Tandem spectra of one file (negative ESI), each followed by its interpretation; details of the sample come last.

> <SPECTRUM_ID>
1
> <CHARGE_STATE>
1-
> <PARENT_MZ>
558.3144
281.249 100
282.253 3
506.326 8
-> Probably LPC 18:1, C26H52NO7P, as [M+Cl]-. What was isolated is the M+2 isotope of that ion. Retention time: 200 s. Collision energy 30.

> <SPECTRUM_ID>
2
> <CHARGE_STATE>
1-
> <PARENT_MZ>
957.5962
281.248 100 C18H33O2-
478.293 12 C23H45NO7P-
-> Best ion formula, uncertain: C46H91N2O14P2-. Class: Glycerophospholipids. Retention time: 201 s. Collision energy 30.

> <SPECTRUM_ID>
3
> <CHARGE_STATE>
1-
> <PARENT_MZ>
624.3057
102.957 100
123.882 6
170.939 7
203.239 6
232.226 6
279.003 6
281.249 26 C18H33O2-
547.816 6
-> Best ion formula, uncertain: C27H53ClNNaO9P-. This ion alone may not settle the call. Retention time: 201 s. Collision energy 30.

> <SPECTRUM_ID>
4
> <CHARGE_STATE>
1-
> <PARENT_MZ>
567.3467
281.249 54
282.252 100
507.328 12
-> Best ion formula, uncertain: C27H53NO9P-. What was isolated is the M+1 isotope of that ion. Retention time: 203 s. Collision energy 30.

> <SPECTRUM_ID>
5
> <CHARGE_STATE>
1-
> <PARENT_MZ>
634.3334
112.985 100 C2H2NaO4-
281.248 7 C18H33O2-
-> Composition C28H54NNaO11P-; not identified further. This ion alone may not settle the call. Retention time: 205 s. Collision energy 30.

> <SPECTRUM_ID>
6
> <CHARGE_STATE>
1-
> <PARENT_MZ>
546.2811
281.248 100 C18H33O2-
478.294 7 C23H45NO7P- (CHNaO2 lost)
-> Tentatively the lipid LPE 18:1 (C23H46NO7P, [M-H+HCOONa]-). This ion alone may not settle the call. Retention time: 205 s. Collision energy 30.

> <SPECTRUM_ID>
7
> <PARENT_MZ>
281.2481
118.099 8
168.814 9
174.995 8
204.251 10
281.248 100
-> Best ion formula, uncertain: C18H33O2-. Possibly formed in the source. Retention time: 205 s. Collision energy 30.

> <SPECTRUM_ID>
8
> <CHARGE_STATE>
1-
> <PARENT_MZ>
979.5761
274.784 4
281.248 100 C18H33O2-
478.295 13
487.417 6
510.071 4
835.714 6
-> Best ion formula, uncertain: C46H90N2NaO14P2-. This ion alone may not settle the call. Retention time: 206 s. Collision energy 30.

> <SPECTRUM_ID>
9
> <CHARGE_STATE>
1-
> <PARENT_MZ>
478.2946
281.249 100 C18H33O2-
-> Tentatively the lipid LPE 18:1 (C23H46NO7P, [M-H]-). Retention time: 206 s. Collision energy 30.

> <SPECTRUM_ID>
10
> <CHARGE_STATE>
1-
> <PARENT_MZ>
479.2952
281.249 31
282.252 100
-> Composition C23H45NO7P-; not identified further. What was isolated is the M+1 isotope of that ion. Retention time: 206 s. Collision energy 30.

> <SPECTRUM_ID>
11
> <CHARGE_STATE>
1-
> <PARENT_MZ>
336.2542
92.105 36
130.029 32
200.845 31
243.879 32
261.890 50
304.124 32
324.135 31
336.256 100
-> Best ion formula, uncertain: C20H34NO3-. This scan alone may not settle the call. Much of the strong signal is not assigned to this ion. Retention time: 209 s. Collision energy 30.

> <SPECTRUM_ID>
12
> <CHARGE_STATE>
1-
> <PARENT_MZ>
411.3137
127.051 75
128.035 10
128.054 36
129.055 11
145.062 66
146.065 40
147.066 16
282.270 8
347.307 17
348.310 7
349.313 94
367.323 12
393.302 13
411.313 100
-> Neutral losses: H2O to 393.302, CO2 to 367.323. Retention time: 212 s. Collision energy 30.

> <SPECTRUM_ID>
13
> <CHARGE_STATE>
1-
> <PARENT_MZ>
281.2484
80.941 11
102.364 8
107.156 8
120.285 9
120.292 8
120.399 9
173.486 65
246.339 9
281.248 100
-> Best ion formula, uncertain: C18H33O2-. This scan alone may not settle the call. Retention time: 212 s. Collision energy 30.

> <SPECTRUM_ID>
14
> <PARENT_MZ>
325.2748
130.031 2
134.945 2
185.853 2
269.203 2
295.264 6 C19H35O2- (CH2O lost)
304.197 2
307.264 21 C20H35O2- (H2O lost)
307.699 2
325.274 100 C20H37O3- (precursor)
-> Tentatively the lipid FA 20:1;O (C20H38O3, [M-H]-). This scan alone may not settle the call. Retention time: 212 s. Collision energy 30.

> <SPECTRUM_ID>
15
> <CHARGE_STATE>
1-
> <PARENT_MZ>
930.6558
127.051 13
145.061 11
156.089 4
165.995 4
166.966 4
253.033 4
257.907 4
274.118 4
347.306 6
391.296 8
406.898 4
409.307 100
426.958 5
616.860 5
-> Unassigned. Retention time: 213 s. Collision energy 30.

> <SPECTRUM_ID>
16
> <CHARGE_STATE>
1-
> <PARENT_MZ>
470.3490
281.249 100 C18H33O2-
296.120 3
-> Best ion formula, uncertain: C26H48NO6-. Retention time: 215 s. Collision energy 30.

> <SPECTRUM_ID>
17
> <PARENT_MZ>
477.2960
127.051 22 C5H7N2O2-
145.062 25 C5H9N2O3-
280.236 8
347.306 20 C22H39N2O-
365.317 6 C22H41N2O2-
391.296 7 C23H39N2O3- (CH3NaO3 lost)
409.307 100 C23H41N2O4- (CHNaO2 lost)
-> Tentatively the lipid FA 18:1 amide of glutamine (C23H42N2O4, [M-H+HCOONa]-). This ion alone may not settle the call. Retention time: 218 s. Collision energy 30.

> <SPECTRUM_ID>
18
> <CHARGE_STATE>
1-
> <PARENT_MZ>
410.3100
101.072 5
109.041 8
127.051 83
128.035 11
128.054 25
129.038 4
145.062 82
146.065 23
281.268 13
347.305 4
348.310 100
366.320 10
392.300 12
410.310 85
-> Composition C23H41N2O4-; not identified further. What was isolated is the M+1 isotope of that ion. Retention time: 219 s. Collision energy 30.

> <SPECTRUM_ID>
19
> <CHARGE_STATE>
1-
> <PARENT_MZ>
634.3344
112.985 100 C2H2NaO4-
281.249 5 C18H33O2-
506.324 3
-> Best ion formula, uncertain: C28H54NNaO11P-. This ion alone may not settle the call. Retention time: 219 s. Collision energy 30.

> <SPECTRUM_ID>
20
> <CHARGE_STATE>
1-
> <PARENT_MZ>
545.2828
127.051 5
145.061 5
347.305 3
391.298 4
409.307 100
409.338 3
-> No confident match or formula. Retention time: 219 s. Collision energy 30.

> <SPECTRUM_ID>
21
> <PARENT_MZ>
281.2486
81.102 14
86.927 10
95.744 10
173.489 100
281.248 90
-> Best ion formula, uncertain: C18H33O2-. This scan alone may not settle the call. Much of the strong signal is not assigned to this ion. Retention time: 220 s. Collision energy 30.

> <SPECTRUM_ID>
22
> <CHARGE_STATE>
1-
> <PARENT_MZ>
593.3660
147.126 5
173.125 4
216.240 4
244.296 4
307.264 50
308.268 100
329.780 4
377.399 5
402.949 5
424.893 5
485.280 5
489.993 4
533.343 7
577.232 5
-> Composition C29H55NO9P-; not identified further. What was isolated is the M+1 isotope of that ion. Retention time: 223 s. Collision energy 30.

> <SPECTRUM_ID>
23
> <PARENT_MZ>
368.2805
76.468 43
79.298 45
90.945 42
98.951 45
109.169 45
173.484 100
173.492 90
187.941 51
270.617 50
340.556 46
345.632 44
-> Best ion formula, uncertain: C21H38NO4-. Much of the strong signal is not assigned to this ion. Retention time: 227 s. Collision energy 30.

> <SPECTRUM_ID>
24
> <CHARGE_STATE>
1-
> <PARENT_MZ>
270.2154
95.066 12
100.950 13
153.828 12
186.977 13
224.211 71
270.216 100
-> Composition C16H29O3-; not identified further. What was isolated is the M+1 isotope of that ion. Retention time: 230 s. Collision energy 30.

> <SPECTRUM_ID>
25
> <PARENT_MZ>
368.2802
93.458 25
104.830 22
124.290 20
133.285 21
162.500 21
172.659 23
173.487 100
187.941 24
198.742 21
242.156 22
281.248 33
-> Best ion formula, uncertain: C21H38NO4-. Much of the strong signal is not assigned to this ion. Retention time: 234 s. Collision energy 30.

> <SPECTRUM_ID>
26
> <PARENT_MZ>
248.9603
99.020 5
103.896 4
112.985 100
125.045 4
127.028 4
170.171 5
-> Best ion formula, uncertain: C10H2O6P-. Possibly formed in the source. Much of the strong signal is not assigned to this ion. Retention time: 234 s. Collision energy 30.

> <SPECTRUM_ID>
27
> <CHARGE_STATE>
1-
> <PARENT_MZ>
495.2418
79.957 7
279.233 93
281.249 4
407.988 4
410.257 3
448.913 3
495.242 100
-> Candidate ion formulas, none certain: C26H39O7S- (72% of fragment height). Retention time: 234 s. Collision energy 30.

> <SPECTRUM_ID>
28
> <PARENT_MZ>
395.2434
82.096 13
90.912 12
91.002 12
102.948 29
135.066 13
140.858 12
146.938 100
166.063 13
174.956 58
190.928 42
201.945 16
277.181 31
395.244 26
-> Composition C22H35O6-; not identified further. This scan alone may not settle the call. Much of the strong signal is not assigned to this ion. Retention time: 234 s. Collision energy 30.

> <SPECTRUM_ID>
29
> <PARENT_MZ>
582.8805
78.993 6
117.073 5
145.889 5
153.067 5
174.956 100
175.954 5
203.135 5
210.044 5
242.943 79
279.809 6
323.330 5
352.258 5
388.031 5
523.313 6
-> Reads as inorganic or metal-containing ion. This scan alone may not settle the call. Retention time: 236 s. Collision energy 30.

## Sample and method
Source: Helicoverpa armigera
Acquired on: Thermo Fusion Tribrid Orbitrap
Sample metadata: material: whole larvae; method: negative mode; treatment: artificial diet (control); time: early response (0.5-6 h); medium: artificial diet; chromatography: Reversed phase; ACQUITY UPLC HSS T3 (100 x 2.1mm,1.8um)
Project: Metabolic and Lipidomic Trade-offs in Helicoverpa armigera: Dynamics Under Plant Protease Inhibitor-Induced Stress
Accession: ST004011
